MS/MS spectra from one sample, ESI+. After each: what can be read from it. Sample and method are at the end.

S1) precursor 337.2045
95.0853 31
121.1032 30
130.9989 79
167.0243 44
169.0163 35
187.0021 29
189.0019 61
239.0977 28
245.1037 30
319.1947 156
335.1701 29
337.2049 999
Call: Ion formula probably C19H30ClN2O+. This scan alone may not settle the call. Eluted at 8.0 min.

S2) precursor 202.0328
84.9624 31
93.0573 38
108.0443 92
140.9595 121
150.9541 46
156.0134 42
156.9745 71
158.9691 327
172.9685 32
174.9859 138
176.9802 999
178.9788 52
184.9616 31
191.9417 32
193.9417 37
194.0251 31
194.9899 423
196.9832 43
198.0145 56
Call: Reads as inorganic or metal-containing ion. Eluted at 3.9 min.

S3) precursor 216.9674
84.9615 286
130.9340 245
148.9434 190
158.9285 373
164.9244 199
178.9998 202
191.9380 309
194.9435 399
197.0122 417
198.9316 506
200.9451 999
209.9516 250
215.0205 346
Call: Reads as inorganic or metal-containing ion. Eluted at 2.1 min.

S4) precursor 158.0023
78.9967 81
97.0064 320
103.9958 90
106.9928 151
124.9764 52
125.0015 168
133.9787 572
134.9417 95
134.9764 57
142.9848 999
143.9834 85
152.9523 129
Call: Reads as inorganic or metal-containing ion. Eluted at 3.6 min.

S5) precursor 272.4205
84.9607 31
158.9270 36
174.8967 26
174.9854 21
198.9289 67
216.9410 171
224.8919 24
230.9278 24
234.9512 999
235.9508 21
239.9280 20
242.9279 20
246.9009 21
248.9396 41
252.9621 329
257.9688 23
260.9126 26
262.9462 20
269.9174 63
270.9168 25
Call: Reads as inorganic or metal-containing ion. Eluted at 0.9 min.

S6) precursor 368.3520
81.0696 36
95.0876 51
135.1162 33
172.9514 39
184.0752 63
309.2780 999 C20H37O2+ (loss of C3H9N)
310.2827 192
311.2894 43
368.3538 104 C23H46NO2+ (precursor)
Call: Likely formula C23H46NO2 ([M]+, ion C23H46NO2+). Eluted at 7.4 min.

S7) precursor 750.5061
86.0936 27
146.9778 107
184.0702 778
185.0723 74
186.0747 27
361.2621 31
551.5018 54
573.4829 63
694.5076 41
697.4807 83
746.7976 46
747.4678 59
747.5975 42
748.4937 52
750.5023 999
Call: Ion formula probably C42H73NO8P+. This scan alone may not settle the call. Eluted at 9.1 min.

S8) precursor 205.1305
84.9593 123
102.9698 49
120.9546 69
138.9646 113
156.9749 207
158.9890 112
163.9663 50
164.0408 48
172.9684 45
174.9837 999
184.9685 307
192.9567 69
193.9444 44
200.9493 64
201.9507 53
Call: Reads as inorganic or metal-containing ion. Eluted at 3.6 min.

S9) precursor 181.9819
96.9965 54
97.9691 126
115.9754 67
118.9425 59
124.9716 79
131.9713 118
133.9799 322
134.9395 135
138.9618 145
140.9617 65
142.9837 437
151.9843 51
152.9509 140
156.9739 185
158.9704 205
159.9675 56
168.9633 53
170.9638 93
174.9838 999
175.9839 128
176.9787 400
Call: Reads as inorganic or metal-containing ion. Eluted at 1.5 min.

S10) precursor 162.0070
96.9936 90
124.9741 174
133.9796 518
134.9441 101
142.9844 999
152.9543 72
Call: Reads as inorganic or metal-containing ion. Eluted at 0.4 min.

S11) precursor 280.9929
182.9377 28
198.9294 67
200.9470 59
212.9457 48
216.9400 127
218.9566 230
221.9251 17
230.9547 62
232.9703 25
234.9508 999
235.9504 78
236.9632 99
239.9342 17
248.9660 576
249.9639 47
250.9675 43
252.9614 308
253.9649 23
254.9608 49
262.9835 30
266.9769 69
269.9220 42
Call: Reads as inorganic or metal-containing ion. Eluted at 0.3 min.

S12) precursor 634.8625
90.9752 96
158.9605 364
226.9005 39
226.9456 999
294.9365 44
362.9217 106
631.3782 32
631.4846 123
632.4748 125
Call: Reads as inorganic or metal-containing ion. Eluted at 10.2 min.

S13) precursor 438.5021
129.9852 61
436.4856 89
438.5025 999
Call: Ion formula probably C30H64N+. This scan alone may not settle the call. Eluted at 12.0 min.

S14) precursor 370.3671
311.2940 999 C20H39O2+ (loss of C3H9N)
312.2974 247
313.2943 35
370.3673 107 C23H48NO2+ (precursor)
Call: Likely Choline stearate, CCCCCCCCCCCCCCCCCC(=O)OCC[N+](C)(C)C or a close isomer (C23H48NO2, [M]+). Likely class: Organonitrogen compounds. Eluted at 8.1 min.
Ranked candidates for C23H48NO2 [M]+: Choline stearate, CCCCCCCCCCCCCCCCCC(=O)OCC[N+](C)(C)C 80% | something else 20%

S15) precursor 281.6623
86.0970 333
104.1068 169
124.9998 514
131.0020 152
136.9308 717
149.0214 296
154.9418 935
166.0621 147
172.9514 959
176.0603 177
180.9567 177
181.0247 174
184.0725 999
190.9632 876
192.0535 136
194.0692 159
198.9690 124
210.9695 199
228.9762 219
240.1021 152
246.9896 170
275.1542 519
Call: Reads as inorganic or metal-containing ion. Eluted at 6.9 min.

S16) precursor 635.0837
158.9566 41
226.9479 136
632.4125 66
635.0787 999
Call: Reads as inorganic or metal-containing ion. This scan alone may not settle the call. Eluted at 9.3 min.

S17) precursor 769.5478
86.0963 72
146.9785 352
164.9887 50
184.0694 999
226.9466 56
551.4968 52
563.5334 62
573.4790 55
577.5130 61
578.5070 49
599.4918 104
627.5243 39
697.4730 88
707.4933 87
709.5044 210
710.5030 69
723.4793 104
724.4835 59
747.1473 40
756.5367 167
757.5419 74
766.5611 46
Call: Ion formula probably C42H78N2O8P+. This ion alone may not settle the call. Eluted at 9.4 min.

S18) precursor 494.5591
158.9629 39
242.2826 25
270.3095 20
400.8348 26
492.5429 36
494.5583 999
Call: Reads as inorganic or metal-containing ion. Eluted at 9.3 min.

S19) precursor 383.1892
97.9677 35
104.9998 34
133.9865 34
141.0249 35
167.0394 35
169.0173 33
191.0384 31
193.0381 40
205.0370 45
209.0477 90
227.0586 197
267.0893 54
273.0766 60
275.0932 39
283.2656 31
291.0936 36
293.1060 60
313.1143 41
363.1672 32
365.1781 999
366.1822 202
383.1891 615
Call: Ranked ion formulas (unconfirmed): C22H28N2O2P+ (31% of fragment height). Mass differences fit H2O to 365.1781. Eluted at 6.7 min.

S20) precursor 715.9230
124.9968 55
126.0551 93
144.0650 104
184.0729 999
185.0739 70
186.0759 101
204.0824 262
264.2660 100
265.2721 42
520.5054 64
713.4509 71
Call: No confident match or formula. Eluted at 8.7 min.

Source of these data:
Organism or sample type: Mus musculus
Mass spectrometer: impact
Preparation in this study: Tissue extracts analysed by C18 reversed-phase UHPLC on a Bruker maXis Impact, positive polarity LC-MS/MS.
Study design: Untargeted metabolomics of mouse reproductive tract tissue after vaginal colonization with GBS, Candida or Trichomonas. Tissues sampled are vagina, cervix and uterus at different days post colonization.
Run details: treatment: Candida colonization; material: vagina; method: C18 RP-UHPLC positive maXis Impact
Repository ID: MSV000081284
